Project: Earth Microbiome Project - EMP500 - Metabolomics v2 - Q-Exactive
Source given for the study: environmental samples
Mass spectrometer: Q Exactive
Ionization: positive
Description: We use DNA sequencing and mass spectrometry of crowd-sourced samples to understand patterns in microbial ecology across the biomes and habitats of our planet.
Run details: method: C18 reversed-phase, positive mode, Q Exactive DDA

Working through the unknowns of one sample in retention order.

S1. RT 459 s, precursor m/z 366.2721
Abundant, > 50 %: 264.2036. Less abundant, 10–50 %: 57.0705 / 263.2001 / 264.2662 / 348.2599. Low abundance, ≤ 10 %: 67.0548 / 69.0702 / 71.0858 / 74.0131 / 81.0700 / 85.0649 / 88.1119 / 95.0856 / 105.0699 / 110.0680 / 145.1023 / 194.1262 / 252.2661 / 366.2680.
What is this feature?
Best ion formula, uncertain: C22H37O4+. What was isolated is the M+1 isotope of that ion.

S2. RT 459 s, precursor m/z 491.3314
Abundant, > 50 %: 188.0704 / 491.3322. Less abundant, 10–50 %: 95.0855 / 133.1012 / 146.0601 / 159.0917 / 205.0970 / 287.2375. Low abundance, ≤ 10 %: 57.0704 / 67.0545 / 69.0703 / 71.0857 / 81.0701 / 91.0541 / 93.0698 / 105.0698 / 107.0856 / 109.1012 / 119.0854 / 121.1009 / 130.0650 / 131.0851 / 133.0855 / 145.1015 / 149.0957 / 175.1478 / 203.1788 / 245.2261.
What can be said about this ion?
Low-mass fragments fit 159.0917 C10H11N2+, 149.0957 C10H13O+, 133.1012 C10H13+, 131.0851 C10H11+, 121.1009 C9H13+, 119.0854 C9H11+, 109.1012 C8H13+, 107.0856 C8H11+, 105.0698 C8H9+, 95.0855 C7H11+, 93.0698 C7H9+, 91.0541 C7H7+, 81.0701 C6H9+, 67.0545 C5H7+.

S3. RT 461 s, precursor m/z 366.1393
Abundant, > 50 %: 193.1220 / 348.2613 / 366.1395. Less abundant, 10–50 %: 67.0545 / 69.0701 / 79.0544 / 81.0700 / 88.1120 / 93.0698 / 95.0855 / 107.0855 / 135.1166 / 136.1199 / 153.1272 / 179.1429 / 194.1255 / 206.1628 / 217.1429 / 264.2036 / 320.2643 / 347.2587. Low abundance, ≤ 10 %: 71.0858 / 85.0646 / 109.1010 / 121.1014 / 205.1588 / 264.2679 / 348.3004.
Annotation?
Low-mass fragments fit 153.1272 C10H17O+, 135.1166 C10H15+, 121.1014 C9H13+, 109.1010 C8H13+, 107.0855 C8H11+, 95.0855 C7H11+, 93.0698 C7H9+, 88.1120 C5H14N+, 85.0646 C5H9O+, 81.0700 C6H9+, 79.0544 C6H7+, 71.0858 C5H11+, 69.0701 C5H9+, 67.0545 C5H7+.

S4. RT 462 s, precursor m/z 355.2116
Abundant, > 50 %: 71.0494 [C4H7O+] / 125.0960 [C8H13O+] / 151.0753 [C9H11O2+] / 179.0702 [C10H11O3+] / 225.0756 [C11H13O5+]. Less abundant, 10–50 %: 57.0703 [C4H9+] / 90.0547 / 107.0854 [C8H11+] / 197.0807 [C10H13O4+] / 207.0654. Low abundance, ≤ 10 %: 67.0546 [C5H7+] / 69.0702 [C5H9+] / 79.0545 [C6H7+] / 81.0699 [C6H9+] / 83.0857 [C6H11+] / 95.0855 [C7H11+] / 97.1013 [C7H13+] / 107.0491 [C7H7O+] / 109.1013 [C8H13+] / 125.0596 [C7H9O2+] / 127.0389 [C6H7O3+] / 135.0802 [C9H11O+] / 161.0597 [C10H9O2+] / 169.0865 [C9H13O3+] / 243.0872 [C11H15O6+] / 253.1433 [C14H21O4+] / 295.2827 / 313.2927.
Annotation?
C19H31O6+; most likely C19H30O6 as [M+H]+. No structure assigned.

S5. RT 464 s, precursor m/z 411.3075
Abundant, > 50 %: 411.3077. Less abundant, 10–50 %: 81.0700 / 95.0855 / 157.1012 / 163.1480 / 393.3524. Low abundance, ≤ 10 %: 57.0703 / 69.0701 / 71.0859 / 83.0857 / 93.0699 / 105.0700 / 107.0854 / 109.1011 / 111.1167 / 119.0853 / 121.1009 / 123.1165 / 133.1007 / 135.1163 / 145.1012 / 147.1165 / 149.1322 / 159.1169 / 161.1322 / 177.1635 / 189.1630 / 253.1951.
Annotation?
Low-mass fragments fit 163.1480 C12H19+, 161.1322 C12H17+, 159.1169 C12H15+, 157.1012 C12H13+, 149.1322 C11H17+, 147.1165 C11H15+, 145.1012 C11H13+, 133.1007 C10H13+, 123.1165 C9H15+, 121.1009 C9H13+, 119.0853 C9H11+, 111.1167 C8H15+, 109.1011 C8H13+, 107.0854 C8H11+, 105.0700 C8H9+, 95.0855 C7H11+, 93.0699 C7H9+, 83.0857 C6H11+, 81.0700 C6H9+, 71.0859 C5H11+, 69.0701 C5H9+, 57.0703 C4H9+.

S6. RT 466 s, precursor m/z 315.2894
Abundant, > 50 %: 57.0339 [C3H5O+] / 75.0442 [C3H7O2+]. Less abundant, 10–50 %: 57.0703 [C4H9+] / 69.0701 [C5H9+] / 71.0858 [C5H11+] / 83.0856 [C6H11+] / 97.1010 [C7H13+] / 111.1169 [C8H15+]. Low abundance, ≤ 10 %: 55.0546 [C4H7+] / 67.0544 / 73.8798 / 81.0700 [C6H9+] / 85.1014 [C6H13+] / 95.0853 [C7H11+] / 99.8638 / 109.0641 / 109.1010 / 199.1118.
Which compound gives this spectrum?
Probably MG O-16:1, C19H38O3, as [M+H]+.

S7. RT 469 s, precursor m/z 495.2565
Abundant, > 50 %: 495.2557 [C24H40NaO9+ precursor]. Less abundant, 10–50 %: 95.0856 [C7H11+] / 211.0941 [C9H16NaO4+] / 383.1309 [C16H24NaO9+] / 439.1927 [C20H32NaO9+]. Low abundance, ≤ 10 %: 57.0705 [C4H9+] / 67.0543 [C5H7+] / 73.9775 / 81.0699 [C6H9+] / 85.1008 [C6H13+] / 93.0700 [C7H9+] / 93.1156 / 107.0857 [C8H11+] / 109.1008 [C8H13+] / 119.0853 [C9H11+] / 179.8857 / 267.1223 [C14H19O5+] / 285.2429 [C17H33O3+] / 327.0677 [C12H16NaO9+] / 480.4521.
What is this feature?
C24H40NaO9+; most likely C24H40O9 as [M+Na]+. No structure assigned. This ion alone may not settle the call.

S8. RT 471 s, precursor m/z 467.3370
Abundant, > 50 %: 83.0857 [C6H11+] / 97.1012 [C7H13+] / 121.1011 [C9H13+] / 125.0960 [C8H13O+] / 467.3347 [C27H47O6+ precursor]. Less abundant, 10–50 %: 55.0547 [C4H7+] / 57.0704 [C4H9+] / 67.0545 [C5H7+] / 69.0702 [C5H9+] / 71.0858 [C5H11+] / 79.0544 [C6H7+] / 81.0700 [C6H9+] / 93.0698 [C7H9+] / 95.0855 [C7H11+] / 97.0647 [C6H9O+] / 107.0855 [C8H11+] / 109.1012 [C8H13+] / 111.0807 [C7H11O+] / 123.1169 [C9H15+] / 135.1170 [C10H15+] / 149.1324 [C11H17+] / 175.0967 [C8H15O4+] / 189.1124 [C9H17O4+] / 205.1951 [C15H25+] / 227.1281 [C12H19O4+] / 245.1376 [C12H21O5+]. Low abundance, ≤ 10 %: 153.0909 [C9H13O2+] / 213.1120 [C11H17O4+].
Identity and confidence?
Best ion formula, uncertain: C27H47O6+.

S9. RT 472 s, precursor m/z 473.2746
Abundant, > 50 %: 113.0232 [C5H5O3+]. Less abundant, 10–50 %: 57.0703 [C4H9+] / 69.0338 [C4H5O+] / 159.0287 [C6H7O5+] / 169.0858 [C9H13O3+] / 203.0184 [C7H7O7+] / 231.0134 [C8H7O8+] / 315.1439 [C15H23O7+]. Low abundance, ≤ 10 %: 95.0126 / 107.0854 / 129.0184 / 131.0338 / 139.0025 / 157.0131 / 166.9974 / 167.1068 / 175.0235 / 185.0080 [C7H5O6+] / 194.9928 / 213.0027 / 213.0758 / 221.0293 / 241.0713 / 259.0812 [C11H15O7+] / 287.0752 [C12H15O8+] / 343.1364 / 371.2079 / 473.2733 [C24H41O9+ precursor].
Best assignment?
C24H41O9+; most likely C24H40O9 as [M+H]+. No structure assigned. Class: Carboxylic acids and derivatives.
Ranked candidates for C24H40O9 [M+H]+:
tetrabutyl oxolane-2,3,4,5-tetracarboxylate, CCCCOC(=O)C1OC(C(=O)OCCCC)C(C(=O)OCCCC)C1C(=O)OCCCC, p=15%
tetrakis(2-methylpropyl) oxolane-2,3,4,5-tetracarboxylate, CC(C)COC(=O)C1OC(C(=O)OCC(C)C)C(C(=O)OCC(C)C)C1C(=O)OCC(C)C, p=13%
none of these, p=72%

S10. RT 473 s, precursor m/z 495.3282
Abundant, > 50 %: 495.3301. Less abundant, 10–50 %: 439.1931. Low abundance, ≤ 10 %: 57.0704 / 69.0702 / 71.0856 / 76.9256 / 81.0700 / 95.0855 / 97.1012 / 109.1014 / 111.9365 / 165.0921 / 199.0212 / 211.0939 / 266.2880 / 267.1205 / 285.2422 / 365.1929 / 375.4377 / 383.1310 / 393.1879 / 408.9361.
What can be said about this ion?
Best ion formula, uncertain: C26H48NaO7+. This ion alone may not settle the call.

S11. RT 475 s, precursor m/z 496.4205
Abundant, > 50 %: 89.0597. Less abundant, 10–50 %: 57.0703 [C4H9+] / 59.0495 [C3H7O+] / 71.0858 [C5H11+] / 85.1013 [C6H13+] / 103.0753 [C5H11O2+] / 133.0858 / 177.1120 / 283.1754 [C12H27O7+] / 366.1974. Low abundance, ≤ 10 %: 69.0703 / 73.0649 [C4H9O+] / 81.0698 / 83.0853 [C6H11+] / 87.0440 / 97.1012 [C7H13+] / 99.1166 / 107.0700 / 111.1167 / 113.1322 / 147.1015 [C7H15O3+] / 239.1490 / 285.2787 / 297.1891 / 365.1933 / 394.1901 / 453.7946 / 479.3948 [C26H55O7+].
What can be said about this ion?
Tentatively 3,6,9,12,15,18-Hexaoxadotriacontan-1-ol, CCCCCCCCCCCCCCOCCOCCOCCOCCOCCOCCO or a related isomer (C26H54O7, [M+NH4]+). Class: Organooxygen compounds.
Ranked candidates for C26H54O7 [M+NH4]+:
3,6,9,12,15,18-Hexaoxadotriacontan-1-ol, CCCCCCCCCCCCCCOCCOCCOCCOCCOCCOCCO, p=56%
none of these, p=44%

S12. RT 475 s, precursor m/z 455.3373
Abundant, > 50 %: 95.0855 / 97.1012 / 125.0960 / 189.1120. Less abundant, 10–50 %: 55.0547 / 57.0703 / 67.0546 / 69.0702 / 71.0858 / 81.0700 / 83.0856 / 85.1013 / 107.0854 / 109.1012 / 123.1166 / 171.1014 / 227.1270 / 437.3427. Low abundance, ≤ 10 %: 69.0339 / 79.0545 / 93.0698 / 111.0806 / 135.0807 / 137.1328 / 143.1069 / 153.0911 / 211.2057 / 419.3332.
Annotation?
Candidate ion formulas, none certain: C26H47O6+, score 0.79. The first would be C26H46O6 as [M+H]+. Under C26H47O6+: assigned ions: 227.1270 C12H19O4+, 211.2057 C14H27O+, 189.1120 C9H17O4+, 171.1014 C9H15O3+, 153.0911 C9H13O2+, 143.1069 C8H15O2+, 137.1328 C10H17+, 135.0807 C9H11O+, 125.0960 C8H13O+, 123.1166 C9H15+, 111.0806 C7H11O+, 109.1012 C8H13+, 107.0854 C8H11+, 97.1012 C7H13+, 95.0855 C7H11+, 93.0698 C7H9+, 85.1013 C6H13+, 83.0856 C6H11+, 81.0700 C6H9+, 79.0545 C6H7+, 71.0858 C5H11+, 69.0702 C5H9+, 69.0339 C4H5O+, 67.0546 C5H7+, 57.0703 C4H9+, 55.0547 C4H7+. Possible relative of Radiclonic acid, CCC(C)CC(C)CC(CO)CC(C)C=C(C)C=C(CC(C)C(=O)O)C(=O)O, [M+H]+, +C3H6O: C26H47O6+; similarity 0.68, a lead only.

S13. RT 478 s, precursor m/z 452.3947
Abundant, > 50 %: 89.0598 / 133.0858. Less abundant, 10–50 %: 57.0703 [C4H9+] / 59.0496 [C3H7O+] / 71.0858 [C5H11+] / 85.1013 [C6H13+] / 103.0753 [C5H11O2+] / 239.1492 [C10H23O6+] / 435.3686 [C24H51O6+]. Low abundance, ≤ 10 %: 69.0700 [C5H9+] / 70.0654 / 73.0653 / 81.0701 [C6H9+] / 83.0856 [C6H11+] / 95.0856 [C7H11+] / 97.0653 / 99.1164 / 109.1018 / 111.1168 / 117.0912 [C6H13O2+] / 120.0808 / 147.1014 [C7H15O3+] / 177.1120 / 198.9666 / 233.8867 / 253.1640 [C11H25O6+] / 331.2642.
Identity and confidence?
Tentatively CCCCCCCCCCCCCCOCCOCCOCCOCCOCCO or a related isomer (C24H50O6, [M+NH4]+).
Ranked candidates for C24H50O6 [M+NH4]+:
CCCCCCCCCCCCCCOCCOCCOCCOCCOCCO, p=52%
none of these, p=48%

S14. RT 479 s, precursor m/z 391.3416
Abundant, > 50 %: 89.0597. Less abundant, 10–50 %: 57.0704 [C4H9+] / 71.0857 [C5H11+] / 85.1012 [C6H13+] / 133.0857 / 195.1220 [C8H19O5+]. Low abundance, ≤ 10 %: 59.0494 / 69.0703 [C5H9+] / 73.0650 / 73.9255 / 81.0700 [C6H9+] / 83.0855 / 87.0443 / 95.0854 / 97.0902 / 97.1013 / 105.0703 / 107.0701 [C4H11O3+] / 109.1015 [C8H13+] / 111.1171 / 113.1320 / 124.9016 / 128.9639 / 131.0853 / 149.0235 / 151.0963 / 177.1121.
Annotation?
Tentatively 2-[2-[2-(2-tetradecoxyethoxy)ethoxy]ethoxy]ethanol, CCCCCCCCCCCCCCOCCOCCOCCOCCO or a related isomer (C22H46O5, [M+H]+). Class: Organooxygen compounds.
Ranked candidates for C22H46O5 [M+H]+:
2-[2-[2-(2-tetradecoxyethoxy)ethoxy]ethoxy]ethanol, CCCCCCCCCCCCCCOCCOCCOCCOCCO, p=65%
none of these, p=35%

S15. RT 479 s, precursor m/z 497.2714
Abundant, > 50 %: 497.2717 [C24H42NaO9+ precursor]. Less abundant, 10–50 %: 57.0703 [C4H9+] / 71.0858 [C5H11+] / 95.0854 [C7H11+] / 139.0754 [C8H11O2+] / 167.0700 [C9H11O3+] / 441.2087 [C20H34NaO9+]. Low abundance, ≤ 10 %: 67.0546 [C5H7+] / 81.0700 [C6H9+] / 83.0857 [C6H11+] / 85.1011 [C6H13+] / 89.0597 [C4H9O2+] / 93.0698 [C7H9+] / 97.0649 [C6H9O+] / 97.1013 [C7H13+] / 103.0754 [C5H11O2+] / 107.0854 [C8H11+] / 109.1013 [C8H13+] / 111.0804 [C7H11O+] / 121.1011 [C9H13+] / 123.1169 [C9H15+] / 125.0598 [C7H9O2+] / 185.0817 [C9H13O4+] / 215.1788 [C16H23+] / 241.1068 [C12H17O5+] / 269.1354 [C12H22NaO5+] / 313.2741 [C19H37O3+] / 385.1475 [C16H26NaO9+].
What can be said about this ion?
Best ion formula, uncertain: C24H42NaO9+.

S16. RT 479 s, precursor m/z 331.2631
Abundant, > 50 %: 331.2630 [C22H35O2+ precursor]. Less abundant, 10–50 %: 67.0545 [C5H7+] / 81.0701 [C6H9+] / 93.0700 [C7H9+] / 95.0855 [C7H11+] / 105.0700 [C8H9+] / 107.0854 [C8H11+] / 109.1011 [C8H13+] / 119.0853 [C9H11+] / 121.1013 [C9H13+] / 133.1015 [C10H13+] / 135.1166 [C10H15+] / 147.1169 [C11H15+] / 161.1326 [C12H17+] / 175.1478 [C13H19+] / 205.0155. Low abundance, ≤ 10 %: 69.0702 [C5H9+] / 83.0855 [C6H11+] / 91.0538 [C7H7+] / 123.1165 [C9H15+] / 131.0851 [C10H11+] / 145.1011 [C11H13+] / 149.1324 [C11H17+] / 173.1329 [C13H17+] / 189.1633 [C14H21+] / 203.1788 [C15H23+] / 261.1856 [C17H25O2+] / 271.2416 [C20H31+].
What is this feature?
Tentatively the lipid FA 22:4;O (C22H36O3, [M+H-H2O]+).

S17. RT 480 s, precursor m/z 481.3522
Abundant, > 50 %: 83.0856 [C6H11+] / 97.1012 [C7H13+] / 125.0960 [C8H13O+] / 189.1119 [C9H17O4+]. Less abundant, 10–50 %: 55.0547 [C4H7+] / 67.0546 [C5H7+] / 69.0701 [C5H9+] / 79.0544 [C6H7+] / 81.0700 [C6H9+] / 87.0441 [C4H7O2+] / 93.0698 [C7H9+] / 95.0854 [C7H11+] / 107.0855 [C8H11+] / 109.1013 [C8H13+] / 121.1009 [C9H13+] / 135.1165 [C10H15+] / 227.1277 [C12H19O4+] / 237.2211 [C16H29O+] / 481.3531 [C28H49O6+ precursor]. Low abundance, ≤ 10 %: 57.0704 [C4H9+] / 83.0490 [C5H7O+] / 97.0652 [C6H9O+] / 111.0806 [C7H11O+] / 135.0804 [C9H11O+] / 143.1065 [C8H15O2+] / 149.1327 [C11H17+] / 171.1017 [C9H15O3+] / 425.2156.
Annotation?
Best ion formula, uncertain: C28H49O6+.

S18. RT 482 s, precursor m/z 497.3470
Abundant, > 50 %: 139.0752 [C8H11O2+] / 167.0702 [C9H11O3+]. Less abundant, 10–50 %: 57.0703 [C4H9+] / 71.0858 [C5H11+] / 83.0855 [C6H11+] / 85.1010 [C6H13+] / 93.0699 [C7H9+] / 95.0854 [C7H11+] / 111.0805 [C7H11O+] / 121.0649 [C8H9O+] / 313.2740 [C19H37O3+] / 497.3490 [C28H49O7+ precursor]. Low abundance, ≤ 10 %: 59.0496 [C3H7O+] / 67.0543 [C5H7+] / 69.0702 [C5H9+] / 79.0545 [C6H7+] / 81.0698 [C6H9+] / 85.9284 / 89.0597 / 97.1011 [C7H13+] / 103.0752 [C5H11O2+] / 107.0855 [C8H11+] / 109.1011 [C8H13+] / 121.1014 [C9H13+] / 157.0863 [C8H13O3+] / 241.1055 / 257.3192 / 441.2111.
Annotation?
Best ion formula, uncertain: C28H49O7+. A better scan would help confirm this.

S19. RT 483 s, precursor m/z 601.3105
Abundant, > 50 %: 179.0678 [C8H12NaO3+] / 259.0341 [C8H13NaO6P+] / 315.0966 [C12H21NaO6P+] / 601.3112 [C28H51NaO10P+ precursor]. Less abundant, 10–50 %: 177.0285 [C4H11NaO4P+] / 213.0286 [C7H11NaO4P+] / 443.1819 / 471.1760 [C20H33NaO9P+] / 499.2423 [C23H41NaO8P+] / 527.2383 [C24H41NaO9P+] / 545.2490 [C24H43NaO10P+]. Low abundance, ≤ 10 %: 123.0052 / 140.9712 / 215.0440 [C7H13NaO4P+] / 231.0395 [C7H13NaO5P+] / 241.0241 [C8H11NaO5P+] / 253.1411 / 287.1025 [C11H21NaO5P+] / 341.1119 / 343.1263 / 369.1074 [C15H23NaO7P+] / 371.1237 / 397.1014 / 397.1741 / 399.1895 / 425.1689 [C19H31NaO7P+] / 427.1859 / 501.2580 [C23H43NaO8P+].
Best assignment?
C28H51NaO10P+; most likely C28H51O10P as [M+Na]+. No structure assigned.
